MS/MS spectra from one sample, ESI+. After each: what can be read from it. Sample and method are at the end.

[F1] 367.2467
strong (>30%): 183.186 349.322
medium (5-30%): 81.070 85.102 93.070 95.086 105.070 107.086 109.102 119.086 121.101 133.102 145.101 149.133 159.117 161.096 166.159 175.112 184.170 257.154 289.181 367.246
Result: Small ions: 166.159 C11H20N+, 149.133 C11H17+, 119.086 C9H11+, 109.102 C8H13+, 107.086 C8H11+, 105.070 C8H9+, 95.086 C7H11+, 93.070 C7H9+, 85.102 C6H13+, 81.070 C6H9+. No confident formula. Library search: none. RT 578 s.

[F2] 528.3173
strong (>30%): 81.071 [C6H9+] 91.055 [C7H7+] 93.071 [C7H9+] 95.086 [C7H11+] 105.070 [C8H9+] 107.086 [C8H11+] 119.086 [C9H11+] 121.101 131.086 [C10H11+] 133.101 135.117 [C10H15+] 145.101 147.117 [C11H15+] 159.117 [C12H15+] 173.133 [C13H17+] 215.180 [C16H23+] 229.195 [C17H25+] 239.180 [C18H23+] 257.190 [C18H25O+]
medium (5-30%): 117.070 [C9H9+] 169.101 [C13H13+] 213.164 [C16H21+]
Result: Best ion formula, uncertain: C27H46NO9+. Estimated probability 0.60. RT 580 s.

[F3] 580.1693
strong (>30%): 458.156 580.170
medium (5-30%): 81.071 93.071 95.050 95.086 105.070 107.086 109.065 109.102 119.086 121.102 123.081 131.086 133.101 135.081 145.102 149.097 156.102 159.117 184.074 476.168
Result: Small ions: 159.117 C12H15+, 156.102 C8H14NO2+, 149.097 C10H13O+, 135.081 C9H11O+, 131.086 C10H11+, 123.081 C8H11O+, 119.086 C9H11+, 109.102 C8H13+, 109.065 C7H9O+, 107.086 C8H11+, 105.070 C8H9+, 95.086 C7H11+, 95.050 C6H7O+, 93.071 C7H9+. No confident formula. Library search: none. RT 581 s.

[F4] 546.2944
strong (>30%): 285.242 [C17H33O3+]
medium (5-30%): 81.071 [C6H9+] 85.102 [C6H13+] 95.086 [C7H11+] 97.102 [C7H13+] 109.102 [C8H13+] 123.117 [C9H15+] 211.206 [C14H27O+] 303.253
weak (<5%): 83.086 89.042 93.071 109.065 111.117 [C8H15+] 119.086 125.000 127.039 137.132 187.019 191.001 193.195 229.216 [C14H29O2+]
Result: Tentatively the lipid SQMG 14:0 (C23H44O11S, [M+NH4]+). Estimated probability 0.65. RT 583 s.

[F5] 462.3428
strong (>30%): 104.108 [C5H14NO+] 462.344 [precursor]
medium (5-30%): 81.071 [C6H9+] 93.070 [C7H9+] 95.050 [C6H7O+] 95.086 [C7H11+] 105.070 [C8H9+] 107.086 [C8H11+] 109.065 [C7H9O+] 109.101 [C8H13+] 119.086 [C9H11+] 121.102 123.081 [C8H11O+] 131.086 [C10H11+] 132.102 [C6H14NO2+] 133.102 135.081 [C9H11O+] 145.102 157.102 [C12H13+] 159.117 [C12H15+] 178.108 [C7H16NO4+] 413.195
Result: [M+H]+ of C24H47NO7; a weak lead is LDGCC 14:0, CCCCCCCCCCCCCC(=O)OCC(O)COC(OCC[N+](C)(C)C)C(=O)[O-] or something close to it. This scan alone may not settle the call. Estimated probability 0.61. RT 587 s.
Ranked candidates for C24H47NO7 [M+H]+: 0.32 LDGCC 14:0, CCCCCCCCCCCCCC(=O)OCC(O)COC(OCC[N+](C)(C)C)C(=O)[O-] | 0.68 something else

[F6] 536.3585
strong (>30%): 104.107 [C5H14NO+] 536.359 [precursor]
medium (5-30%): 132.102 [C6H14NO2+] 178.108 [C7H16NO4+]
weak (<5%): 86.097 [C5H12N+]
Result: Composition C30H50NO7+; not identified further. This scan alone may not settle the call. Estimated probability 0.92. RT 588 s.

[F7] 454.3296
strong (>30%): 104.107 [C5H14NO+]
medium (5-30%): 86.097 [C5H12N+] 125.000 [C2H6O4P+] 184.074 [C5H15NO4P+] 454.328 [precursor]
Result: Probably LPC O-14:0, C22H48NO6P, as [M+H]+. Estimated probability 0.80. RT 590 s.

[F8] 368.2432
strong (>30%): 81.071 [C6H9+] 93.070 [C7H9+] 95.086 [C7H11+] 107.086 [C8H11+] 109.101 [C8H13+] 115.039 [C5H7O3+] 119.086 [C9H11+] 121.101 133.101 171.117 [C13H15+ loss of C7H19NO5] 231.138 273.149 [C17H21O3+ loss of C3H13NO2] 273.185 [C18H25O2+ loss of C2H9NO3] 291.196 [C18H27O3+ loss of C2H7NO2] 301.181 [C19H25O3+ loss of CH9NO2] 315.196 319.154 319.191 [C19H27O4+ loss of CH7NO] 333.206 350.324 351.179 351.217 [C20H31O5+ loss of NH3]
Result: Ion C20H34NO5+, likely [M+NH4]+ of C20H30O5; structure open. Estimated probability 0.95. RT 590 s.

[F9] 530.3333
strong (>30%): 81.071 [C6H9+] 93.070 [C7H9+] 95.086 [C7H11+] 107.086 [C8H11+] 119.086 [C9H11+] 133.101 494.363
medium (5-30%): 79.055 [C6H7+] 105.070 [C8H9+] 109.065 [C7H9O+] 109.101 [C8H13+] 121.101 131.086 [C10H11+] 135.081 [C9H11O+] 135.117 [C10H15+] 145.101 147.117 [C11H15+] 157.102 [C12H13+] 159.117 [C12H15+] 161.133 [C12H17+] 241.196 [C18H25+] 530.327
Result: Ion C27H48NO9+, likely [M+NH4]+ of C27H44O9; structure open. This scan alone may not settle the call. Estimated probability 0.90. RT 592 s.

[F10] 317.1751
strong (>30%): 88.076 106.087 119.086 [C9H11+ loss of C10H14O4] 133.101 169.103 170.108 211.148 [C16H19+ loss of C3H6O4] 215.143 [C15H19O+ loss of C4H6O3] 216.114 239.143 [C17H19O+ loss of C2H6O3] 243.139 [C16H19O2+ loss of C3H6O2] 257.156 285.149 [C18H21O3+ loss of CH4O] 299.164 299.201 317.174 [precursor]
medium (5-30%): 93.071 [C7H9+] 109.102 [C8H13+] 157.101 [C12H13+ loss of C7H12O4] 171.117 [C13H15+ loss of C6H10O4] 197.133 [C15H17+ loss of C4H8O4] 215.109
Result: Composition C19H25O4+; not identified further. Estimated probability 1.00. RT 593 s.

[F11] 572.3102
strong (>30%): 121.102 135.117 [C10H15+] 219.211 [C16H27+] 237.221 [C16H29O+] 311.258 329.269 [C19H37O4+]
medium (5-30%): 79.055 [C6H7+] 81.071 [C6H9+] 83.086 [C6H11+] 91.055 [C7H7+] 93.070 [C7H9+] 95.086 [C7H11+] 97.065 [C6H9O+] 97.102 [C7H13+] 107.086 [C8H11+] 109.102 [C8H13+] 123.117 [C9H15+] 128.071 137.133 [C10H17+] 149.133 [C11H17+] 163.148 [C12H19+] 255.232 [C16H31O2+]
Result: Probably SQMG 16:1, C25H46O11S, as [M+NH4]+. Estimated probability 0.78. RT 595 s.

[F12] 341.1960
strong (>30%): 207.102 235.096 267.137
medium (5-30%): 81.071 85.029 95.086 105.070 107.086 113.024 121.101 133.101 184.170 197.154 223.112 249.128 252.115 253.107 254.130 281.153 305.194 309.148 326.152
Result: Best ion formula, uncertain: C18H29O6+. This scan alone may not settle the call. RT 595 s.

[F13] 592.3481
strong (>30%): 130.050 [C5H8NO3+] 134.081 [C5H12NO3+] 144.066 [C6H10NO3+] 190.071 [C7H12NO5+]
medium (5-30%): 98.061 [C5H8NO+] 102.055 [C4H8NO2+] 116.071 [C5H10NO2+] 282.118 592.348 [precursor]
weak (<5%): 79.055 81.071 91.055 93.070 95.086 105.070 107.086 119.086 121.102 131.086 133.102 162.076 [C6H12NO4+] 172.061
Result: Best ion formula, uncertain: C32H50NO9+. This scan alone may not settle the call. Estimated probability 0.81. RT 597 s.

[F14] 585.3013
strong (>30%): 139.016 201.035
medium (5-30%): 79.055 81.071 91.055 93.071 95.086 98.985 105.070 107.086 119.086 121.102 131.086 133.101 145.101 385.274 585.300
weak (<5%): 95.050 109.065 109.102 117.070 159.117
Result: Small ions: 131.086 C10H11+, 119.086 C9H11+, 107.086 C8H11+, 105.070 C8H9+, 95.086 C7H11+, 93.071 C7H9+, 91.055 C7H7+, 81.071 C6H9+, 79.055 C6H7+. No confident formula. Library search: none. RT 597 s.

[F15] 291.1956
strong (>30%): 81.071 [C6H9+] 93.070 [C7H9+ loss of C11H18O3] 105.070 [C8H9+ loss of C10H18O3] 107.086 [C8H11+ loss of C10H16O3] 119.086 [C9H11+ loss of C9H16O3] 121.101 133.101 145.101 157.101 [C12H13+ loss of C6H14O3] 161.097 [C11H13O+ loss of C7H14O2] 171.117 [C13H15+ loss of C5H12O3] 191.143 [C13H19O+ loss of C5H8O2] 199.112 213.128 [C15H17O+ loss of C3H10O2] 217.123 [C14H17O2+ loss of C4H10O] 231.138 [C15H19O2+ loss of C3H8O] 231.174 259.134 259.170 [C17H23O2+ loss of CH4O] 273.186 [C18H25O2+ loss of H2O] 291.196 [precursor]
medium (5-30%): 185.133 [C14H17+ loss of C4H10O3]
Result: Composition C18H27O3+; not identified further. Estimated probability 1.00. RT 599 s.

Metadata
Source given for the study: environmental samples
Mass spectrometer: Q Exactive
Sample metadata: extract: solid-phase extraction, PPL cartridge; material: seawater dissolved organic matter; setting: California Current Ecosystem, open ocean
Study: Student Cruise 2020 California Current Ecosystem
